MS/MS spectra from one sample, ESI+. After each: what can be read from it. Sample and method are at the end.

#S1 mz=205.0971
vs, > 50 %	188.071 [C11H10NO2+ loss of NH3]
s, 20–50 %	146.060 [C9H8NO+ loss of C2H5NO]	205.097 [C11H13N2O2+ precursor]
m, 5–20 %	144.079	189.075
w, ≤ 5 %	118.066 [C8H8N+ (*c1c[nH]c2ccccc12)]	159.094	170.058
Result: Likely Tryptophan, NC(Cc1c[nH]c2ccccc12)C(=O)O (C11H12N2O2, [M+H]+). Class: Indoles and derivatives. Estimated probability 0.84. Retention time: 77 s.
Chance of each structure for C11H12N2O2 [M+H]+: Tryptophan, NC(Cc1c[nH]c2ccccc12)C(=O)O, p=0.84 | none of these, p=0.16

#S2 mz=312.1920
vs, > 50 %	266.185 [C14H24N3O2+ loss of CH2O2]	312.191 [C15H26N3O4+ precursor]
m, 5–20 %	114.092 [C6H12NO+]	123.046	136.078	139.055 [C11H7+]	149.060 [C9H9O2+]	155.115	166.088	176.084 [C11H12O2+•]	179.156	183.101 [C10H15O3+]	191.105	194.987	197.036	197.076	201.092 [C13H13O2+]	214.097 [C12H12N3O+ loss of C3H14O3]	221.106 [C12H15NO3+•]	221.168	225.076	253.143 [C14H21O4+ loss of CH5N3]	267.189	275.144	294.183 [C15H24N3O3+ loss of H2O]	295.226	297.153	310.174
Result: Tentative composition C15H26N3O4+. Estimated probability 0.56. Retention time: 86 s.

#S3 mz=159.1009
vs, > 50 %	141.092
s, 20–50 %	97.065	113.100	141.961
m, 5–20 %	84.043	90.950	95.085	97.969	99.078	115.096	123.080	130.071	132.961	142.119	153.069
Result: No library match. Formula: undetermined. Mass differences fit 2 H2O to 123.080, CH2O2 + H2O to 95.085. Small ions: 141.092 C8H13O2+, 95.085 C7H11+. Retention time: 81 s.

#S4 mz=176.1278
vs, > 50 %	141.091 [C8H13O2+ loss of H2O + NH3]	159.100 [C8H15O3+ loss of NH3]
m, 5–20 %	97.062	99.081 [C6H11O+ loss of C2H7NO2]	100.054	107.085	113.101	115.083	123.079 [C8H11O+ loss of 2 H2O + NH3]	125.100	139.082	141.057	141.959	143.034	149.130	158.969	159.132	176.126
w, ≤ 5 %	160.107
Result: C8H18NO3+; most likely C8H14O3 as [M+NH4]+. No structure assigned. This scan alone may not settle the call. Estimated probability 0.86. Retention time: 96 s.

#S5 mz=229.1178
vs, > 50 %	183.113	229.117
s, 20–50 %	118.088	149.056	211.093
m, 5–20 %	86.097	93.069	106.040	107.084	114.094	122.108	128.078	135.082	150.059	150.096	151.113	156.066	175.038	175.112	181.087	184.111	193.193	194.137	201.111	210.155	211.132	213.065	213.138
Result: Tentative composition C10H17N2O4+. Retention time: 93 s.

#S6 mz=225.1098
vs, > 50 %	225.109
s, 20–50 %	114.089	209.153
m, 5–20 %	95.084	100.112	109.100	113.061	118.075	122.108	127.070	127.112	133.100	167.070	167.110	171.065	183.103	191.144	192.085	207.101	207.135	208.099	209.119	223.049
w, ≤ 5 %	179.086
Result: Tentative composition C10H18NaO4+. This scan alone may not settle the call. Retention time: 84 s.

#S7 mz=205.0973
vs, > 50 %	188.071 [C11H10NO2+ loss of NH3]
s, 20–50 %	205.097 [C11H13N2O2+ precursor]
m, 5–20 %	146.061 [C9H8NO+ loss of C2H5NO]	189.073
Result: Likely Tryptophan, NC(Cc1c[nH]c2ccccc12)C(=O)O (C11H12N2O2, [M+H]+). Class: Indoles and derivatives. Estimated probability 0.84. Retention time: 83 s.
Chance of each structure for C11H12N2O2 [M+H]+: Tryptophan, NC(Cc1c[nH]c2ccccc12)C(=O)O, p=0.84 | none of these, p=0.16

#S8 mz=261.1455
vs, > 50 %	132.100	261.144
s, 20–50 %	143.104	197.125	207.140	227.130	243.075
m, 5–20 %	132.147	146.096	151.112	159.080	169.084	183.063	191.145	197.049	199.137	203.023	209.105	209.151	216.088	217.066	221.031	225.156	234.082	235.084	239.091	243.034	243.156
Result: Tentative composition C11H21N2O5+. This scan alone may not settle the call. Retention time: 66 s.

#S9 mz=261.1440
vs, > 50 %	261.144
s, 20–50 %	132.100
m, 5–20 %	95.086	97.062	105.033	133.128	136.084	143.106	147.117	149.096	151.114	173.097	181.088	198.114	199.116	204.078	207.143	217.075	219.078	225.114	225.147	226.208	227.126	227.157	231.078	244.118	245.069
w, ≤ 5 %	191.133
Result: Ion formula C11H21N2O5+; adduct and structure open. This scan alone may not settle the call. Retention time: 67 s.

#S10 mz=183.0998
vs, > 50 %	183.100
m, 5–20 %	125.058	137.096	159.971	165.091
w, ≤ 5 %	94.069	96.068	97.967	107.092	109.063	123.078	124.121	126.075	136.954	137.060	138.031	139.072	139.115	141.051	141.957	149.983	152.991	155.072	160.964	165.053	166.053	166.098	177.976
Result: Tentative composition C10H15O3+. This scan alone may not settle the call. Retention time: 93 s.

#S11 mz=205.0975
vs, > 50 %	188.071 [C11H10NO2+ loss of NH3]
s, 20–50 %	205.097 [C11H13N2O2+ precursor]
m, 5–20 %	146.061 [C9H8NO+ loss of C2H5NO]	159.093 [C10H11N2+ tryptophan immonium]	189.076
w, ≤ 5 %	144.082 [C10H10N+ loss of CH3NO2]
Result: Likely Tryptophan, NC(Cc1c[nH]c2ccccc12)C(=O)O (C11H12N2O2, [M+H]+). Class: Indoles and derivatives. Estimated probability 0.84. Retention time: 86 s.
Chance of each structure for C11H12N2O2 [M+H]+: Tryptophan, NC(Cc1c[nH]c2ccccc12)C(=O)O, p=0.84 | none of these, p=0.16

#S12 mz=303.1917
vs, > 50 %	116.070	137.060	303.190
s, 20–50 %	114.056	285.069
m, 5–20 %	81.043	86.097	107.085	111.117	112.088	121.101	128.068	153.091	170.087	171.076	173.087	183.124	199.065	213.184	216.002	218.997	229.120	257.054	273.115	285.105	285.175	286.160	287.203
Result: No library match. Candidate ion formulas, none certain: C14H27N2O5+ (56% of fragment height). Small ions: 121.101 C9H13+, 116.070 C5H10NO2+, 114.056 C5H8NO2+, 111.117 C8H15+, 107.085 C8H11+, 86.097 C5H12N+. Retention time: 89 s.

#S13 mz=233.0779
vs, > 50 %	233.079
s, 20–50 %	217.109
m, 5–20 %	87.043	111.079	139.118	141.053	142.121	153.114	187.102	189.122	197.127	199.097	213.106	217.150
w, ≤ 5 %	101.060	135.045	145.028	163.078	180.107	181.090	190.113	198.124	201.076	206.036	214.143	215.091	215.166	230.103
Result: Tentative composition C11H14NaO4+. This ion alone may not settle the call. Retention time: 94 s.

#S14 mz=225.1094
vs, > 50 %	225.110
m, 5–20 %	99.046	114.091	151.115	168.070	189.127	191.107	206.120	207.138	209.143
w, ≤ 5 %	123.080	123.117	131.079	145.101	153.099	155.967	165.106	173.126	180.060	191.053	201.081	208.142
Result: Tentative composition C10H18NaO4+. This scan alone may not settle the call. Retention time: 91 s.

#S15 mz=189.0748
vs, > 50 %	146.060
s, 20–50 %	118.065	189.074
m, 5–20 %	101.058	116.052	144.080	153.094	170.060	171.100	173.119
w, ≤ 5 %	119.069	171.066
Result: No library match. Formula: undetermined. Retention time: 72 s.

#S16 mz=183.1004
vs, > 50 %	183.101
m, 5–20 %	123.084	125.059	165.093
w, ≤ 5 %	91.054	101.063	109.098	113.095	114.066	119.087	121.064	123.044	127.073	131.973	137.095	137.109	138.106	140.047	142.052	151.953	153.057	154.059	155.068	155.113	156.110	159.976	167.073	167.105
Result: Ion formula C10H15O3+; adduct and structure open. This scan alone may not settle the call. Retention time: 95 s.

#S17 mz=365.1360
vs, > 50 %	188.071	205.098	365.137 [C20H22NaO5+ precursor]
s, 20–50 %	167.067 [C7H12NaO3+]	183.100 [C8H16NaO3+]
m, 5–20 %	117.093	143.108 [C8H15O2+]	146.058	147.024	154.055	157.129	165.054 [C9H9O3+]	171.063 [C6H12NaO4+]	181.076	185.078 [C7H14NaO4+]	189.067	195.065 [C10H11O4+]	197.075	203.065	205.143	207.059	223.100	253.087 [C16H13O3+]	263.093	267.039	287.067	300.135	310.168
Result: Ion formula C20H22NaO5+; adduct and structure open. This ion alone may not settle the call. Estimated probability 0.95. Retention time: 70 s.

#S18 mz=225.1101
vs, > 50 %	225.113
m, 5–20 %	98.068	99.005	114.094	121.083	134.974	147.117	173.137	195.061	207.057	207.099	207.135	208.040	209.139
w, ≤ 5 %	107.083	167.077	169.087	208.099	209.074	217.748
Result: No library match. Formula: undetermined. Mass differences fit H2O to 207.099. Retention time: 68 s.

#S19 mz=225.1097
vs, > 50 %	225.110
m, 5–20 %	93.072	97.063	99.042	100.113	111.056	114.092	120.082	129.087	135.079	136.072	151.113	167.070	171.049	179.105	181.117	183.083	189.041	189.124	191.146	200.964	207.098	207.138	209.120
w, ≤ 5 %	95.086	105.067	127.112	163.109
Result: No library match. Formula: undetermined. Mass differences fit CH2O2 to 179.105. Small ions: 95.086 C7H11+. Retention time: 82 s.

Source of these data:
Study organism: Homo sapiens
Acquired on: maXis
Preparation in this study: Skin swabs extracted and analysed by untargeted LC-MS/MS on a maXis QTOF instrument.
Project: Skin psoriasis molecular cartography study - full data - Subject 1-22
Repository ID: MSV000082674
